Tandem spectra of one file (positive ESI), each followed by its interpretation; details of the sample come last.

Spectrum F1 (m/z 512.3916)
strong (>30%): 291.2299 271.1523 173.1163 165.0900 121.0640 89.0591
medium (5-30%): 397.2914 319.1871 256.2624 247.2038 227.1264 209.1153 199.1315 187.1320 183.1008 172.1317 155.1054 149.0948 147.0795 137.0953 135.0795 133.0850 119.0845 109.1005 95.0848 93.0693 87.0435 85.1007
Tentative composition C29H54NO6+. Confidence 0.54. tR 11.1 min.
Peaks: 85.1007 = C6H13+; 87.0435 = C4H7O2+; 93.0693 = C7H9+; 95.0848 = C7H11+; 109.1005 = C8H13+; 119.0845 = C9H11+; 121.0640 = C8H9O+; 135.0795 = C9H11O+; 137.0953 = C9H13O+; 147.0795 = C10H11O+; 149.0948 = C10H13O+; 155.1054 = C9H15O2+; 165.0900 = C10H13O2+; 172.1317 = C9H18NO2+; 173.1163 = C9H17O3+; 183.1008 = C10H15O3+; 187.1320 = C10H19O3+; 199.1315 = C11H19O3+; 209.1153 = C12H17O3+; 227.1264 = C12H19O4+; 247.2038 = C17H27O+; 256.2624 = C16H34NO+; 271.1523 = C14H23O5+; 291.2299 = C19H31O2+; 397.2914 = C23H41O5+

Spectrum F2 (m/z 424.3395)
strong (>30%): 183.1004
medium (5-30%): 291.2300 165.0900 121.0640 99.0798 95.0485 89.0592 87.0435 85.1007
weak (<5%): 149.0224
Likely formula C25H42O4 ([M+NH4]+, ion C25H46NO4+). Confidence 0.72. tR 11.2 min.
Peaks: 85.1007 = C6H13+; 87.0435 = C4H7O2+; 95.0485 = C6H7O+; 99.0798 = C6H11O+; 121.0640 = C8H9O+; 149.0224 = C8H5O3+; 165.0900 = C10H13O2+; 183.1004 = C10H15O3+; 291.2300 = C19H31O2+

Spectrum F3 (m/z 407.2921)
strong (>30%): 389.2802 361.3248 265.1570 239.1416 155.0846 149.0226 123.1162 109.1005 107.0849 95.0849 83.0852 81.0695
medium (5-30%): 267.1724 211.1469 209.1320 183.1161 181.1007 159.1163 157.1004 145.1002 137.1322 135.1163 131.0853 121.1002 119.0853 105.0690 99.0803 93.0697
Fragments with one fitting formula: 159.1163 C12H15+, 157.1004 C12H13+, 155.0846 C12H11+, 145.1002 C11H13+, 137.1322 C10H17+, 135.1163 C10H15+, 131.0853 C10H11+, 123.1162 C9H15+, 121.1002 C9H13+, 119.0853 C9H11+, 109.1005 C8H13+, 107.0849 C8H11+, 105.0690 C8H9+, 99.0803 C6H11O+, 95.0849 C7H11+, 93.0697 C7H9+, 83.0852 C6H11+, 81.0695 C6H9+. tR 11.2 min.

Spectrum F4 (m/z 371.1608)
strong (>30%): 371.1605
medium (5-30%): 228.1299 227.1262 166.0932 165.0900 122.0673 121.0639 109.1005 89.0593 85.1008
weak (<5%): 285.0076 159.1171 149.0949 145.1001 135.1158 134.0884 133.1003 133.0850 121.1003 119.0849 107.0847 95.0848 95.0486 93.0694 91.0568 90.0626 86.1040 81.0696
Fragments with one fitting formula: 149.0949 C10H13O+, 145.1001 C11H13+, 135.1158 C10H15+, 133.1003 C10H13+, 133.0850 C6H13O3+, 121.1003 C9H13+, 121.0639 C8H9O+, 119.0849 C9H11+, 109.1005 C8H13+, 107.0847 C8H11+, 95.0848 C7H11+, 95.0486 C6H7O+, 93.0694 C7H9+, 89.0593 C4H9O2+, 85.1008 C6H13+, 81.0696 C6H9+. tR 11.2 min.

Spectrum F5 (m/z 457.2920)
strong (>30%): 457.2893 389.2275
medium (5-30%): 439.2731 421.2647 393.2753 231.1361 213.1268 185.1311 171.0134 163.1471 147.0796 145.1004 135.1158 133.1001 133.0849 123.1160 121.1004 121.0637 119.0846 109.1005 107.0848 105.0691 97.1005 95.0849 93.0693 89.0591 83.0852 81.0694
Tentative composition C28H41O5+. A better scan would help confirm this. Confidence 0.72. tR 11.3 min.
Peaks: 81.0694 = C6H9+; 83.0852 = C6H11+; 93.0693 = C7H9+; 95.0849 = C7H11+; 97.1005 = C7H13+; 105.0691 = C8H9+; 107.0848 = C8H11+; 109.1005 = C8H13+; 119.0846 = C9H11+; 121.0637 = C8H9O+; 121.1004 = C9H13+; 123.1160 = C9H15+; 133.1001 = C10H13+; 135.1158 = C10H15+; 145.1004 = C11H13+; 147.0796 = C10H11O+; 163.1471 = C12H19+; 185.1311 = C14H17+; 213.1268 = C15H17O+; 231.1361 = C15H19O2+; 393.2753 = C27H37O2+ loss of CH2O2 + H2O; 457.2893 = C28H41O5+ precursor

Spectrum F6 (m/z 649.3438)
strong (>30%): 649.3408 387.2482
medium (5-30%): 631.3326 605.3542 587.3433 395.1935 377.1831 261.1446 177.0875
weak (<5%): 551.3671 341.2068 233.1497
Candidate ion formulas, none certain: C33H55NaO9P+ 0.14. Precursor loses H2O to 631.3326, CO2 to 605.3542, H3PO4 to 551.3671. tR 11.4 min.

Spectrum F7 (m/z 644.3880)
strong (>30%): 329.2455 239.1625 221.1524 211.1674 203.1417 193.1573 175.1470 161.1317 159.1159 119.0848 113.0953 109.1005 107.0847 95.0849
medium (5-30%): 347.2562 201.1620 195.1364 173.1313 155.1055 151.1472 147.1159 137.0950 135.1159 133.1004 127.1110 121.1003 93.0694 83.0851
Candidate ion formulas, none certain: C33H59NO9P+ 0.44. Fragments with one fitting formula: 173.1313 C13H17+, 161.1317 C12H17+, 159.1159 C12H15+, 155.1055 C9H15O2+, 151.1472 C11H19+, 147.1159 C11H15+, 137.0950 C9H13O+, 135.1159 C10H15+, 133.1004 C10H13+, 127.1110 C8H15O+, 121.1003 C9H13+, 119.0848 C9H11+, 113.0953 C7H13O+, 109.1005 C8H13+, 107.0847 C8H11+, 95.0849 C7H11+, 93.0694 C7H9+, 83.0851 C6H11+. tR 11.4 min.

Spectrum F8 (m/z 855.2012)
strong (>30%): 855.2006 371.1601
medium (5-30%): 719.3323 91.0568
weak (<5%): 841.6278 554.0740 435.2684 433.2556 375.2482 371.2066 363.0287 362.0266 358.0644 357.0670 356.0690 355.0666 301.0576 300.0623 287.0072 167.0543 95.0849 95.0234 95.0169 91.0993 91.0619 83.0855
Fragments with one fitting formula: 95.0849 C7H11+, 95.0234 C4H3N2O+. tR 11.5 min.

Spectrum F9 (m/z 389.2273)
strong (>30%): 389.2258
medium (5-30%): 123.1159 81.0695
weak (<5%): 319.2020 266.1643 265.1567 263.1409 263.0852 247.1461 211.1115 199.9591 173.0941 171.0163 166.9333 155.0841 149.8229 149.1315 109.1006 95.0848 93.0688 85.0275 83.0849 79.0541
Tentative composition C21H34NaO5+. Confidence 0.66. tR 11.7 min.
Peaks: 79.0541 = C6H7+; 81.0695 = C6H9+; 83.0849 = C6H11+; 85.0275 = C4H5O2+; 93.0688 = C7H9+; 95.0848 = C7H11+; 109.1006 = C8H13+; 123.1159 = C9H15+; 149.1315 = C11H17+; 155.0841 = C12H11+; 173.0941 = C12H13O+; 247.1461 = C19H19+; 265.1567 = C19H21O+; 266.1643 = C19H22O+•; 389.2258 = C21H34NaO5+ precursor

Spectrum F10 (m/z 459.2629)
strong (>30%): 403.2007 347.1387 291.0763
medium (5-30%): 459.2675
Tentative composition C27H40O4P+. Confidence 0.54. tR 12.0 min.
Peaks: 291.0763 = C15H16O4P+; 347.1387 = C19H24O4P+; 403.2007 = C23H32O4P+ loss of C4H8; 459.2675 = C27H40O4P+ precursor

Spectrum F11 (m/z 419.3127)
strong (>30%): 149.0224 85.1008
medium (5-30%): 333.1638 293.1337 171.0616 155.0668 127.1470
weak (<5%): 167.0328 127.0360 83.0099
[M+H]+ of C26H42O4; a weak lead is Diisononyl phthalate, CC(C)CCCCCCOC(=O)c1ccccc1C(=O)OCCCCCCC(C)C or something close to it. Confidence 0.51. tR 12.0 min.
Possible structures for C26H42O4 [M+H]+ (probability): Diisononyl phthalate, CC(C)CCCCCCOC(=O)c1ccccc1C(=O)OCCCCCCC(C)C, p=0.51; Bis(3,5,5-trimethylhexyl) phthalate, CC(CCOC(=O)c1ccccc1C(=O)OCCC(C)CC(C)(C)C)CC(C)(C)C, p=0.06; Dinonyl phthalate, CCCCCCCCCOC(=O)c1ccccc1C(=O)OCCCCCCCCC, p=0.05; not listed, p=0.38
Peaks: 85.1008 = C6H13+; 127.1470 = C9H19+; 149.0224 = C8H5O3+; 167.0328 = C8H7O4+

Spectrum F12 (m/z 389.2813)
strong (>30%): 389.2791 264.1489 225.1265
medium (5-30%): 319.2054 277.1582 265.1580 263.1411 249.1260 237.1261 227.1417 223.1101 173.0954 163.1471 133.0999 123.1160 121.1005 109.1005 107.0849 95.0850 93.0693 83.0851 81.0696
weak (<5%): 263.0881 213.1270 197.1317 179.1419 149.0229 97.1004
Candidate ion formulas, none certain: C28H37O+ 0.86. Assuming C28H37O+: fragment formulas: 265.1580 C19H21O+, 263.1411 C19H19O+, 249.1260 C18H17O+, 237.1261 C17H17O+, 227.1417 C16H19O+, 225.1265 C16H17O+, 223.1101 C16H15O+, 213.1270 C15H17O+, 197.1317 C15H17+, 179.1419 C12H19O+, 173.0954 C12H13O+, 163.1471 C12H19+, 133.0999 C10H13+, 123.1160 C9H15+, 121.1005 C9H13+, 109.1005 C8H13+, 107.0849 C8H11+, 97.1004 C7H13+, 95.0850 C7H11+, 93.0693 C7H9+, 83.0851 C6H11+, 81.0696 C6H9+. tR 12.0 min.

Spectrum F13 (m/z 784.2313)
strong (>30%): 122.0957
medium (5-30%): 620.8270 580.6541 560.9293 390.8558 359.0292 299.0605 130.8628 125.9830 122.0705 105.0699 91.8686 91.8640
Fragments with one fitting formula: 122.0957 C8H12N+, 122.0705 C6H8N3+. tR 12.1 min.

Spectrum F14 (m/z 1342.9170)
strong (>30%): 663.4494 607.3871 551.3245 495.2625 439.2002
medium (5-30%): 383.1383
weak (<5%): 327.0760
The ion is C84H130NO8P2+. This ion alone may not settle the call. Much of the strong signal is not assigned to this ion. tR 12.2 min.

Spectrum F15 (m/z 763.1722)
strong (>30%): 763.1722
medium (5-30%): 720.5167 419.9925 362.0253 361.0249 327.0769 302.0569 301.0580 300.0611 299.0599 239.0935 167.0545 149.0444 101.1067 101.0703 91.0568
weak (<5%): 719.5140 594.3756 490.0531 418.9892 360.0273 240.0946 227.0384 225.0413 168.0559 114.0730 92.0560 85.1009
Fragments with one fitting formula: 101.1067 C5H13N2+, 101.0703 C4H9N2O+, 85.1009 C6H13+. tR 12.3 min.

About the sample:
Source given for the study: environmental samples
Instrument: Q Exactive
This injection: setting: BEAST 2018 mesocosm experiment; material: sea spray aerosol; bloom: 3
Data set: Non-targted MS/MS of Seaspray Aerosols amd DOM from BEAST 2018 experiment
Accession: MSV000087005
